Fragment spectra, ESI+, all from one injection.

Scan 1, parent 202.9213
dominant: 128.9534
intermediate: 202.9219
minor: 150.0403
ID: Reads as inorganic or metal-containing ion. Retention time: 1.2 min.

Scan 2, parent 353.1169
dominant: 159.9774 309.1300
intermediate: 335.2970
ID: The ion is C16H21N2O5S+. This scan alone may not settle the call. Some main peaks are unassigned, so the spectrum may be mixed. Retention time: 2.8 min.

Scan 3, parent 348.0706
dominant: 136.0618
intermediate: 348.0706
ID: Best ion formula, uncertain: C10H15N5O7P+. Retention time: 3.7 min.
Ranked candidates for C10H14N5O7P [M+H]+: 2'-Adenylic acid, Nc1ncnc2c1ncn2C1OC(CO)C(O)C1OP(=O)(O)O: 0.26 | not listed: 0.74

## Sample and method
Organism or sample type: Homo sapiens
Acquired on: LTQ Orbitrap Velos
Time: 0 hours
Treatment: mock infection
Method: lipidomics, positive mode
Material: Calu-3 2B4 cells
Title: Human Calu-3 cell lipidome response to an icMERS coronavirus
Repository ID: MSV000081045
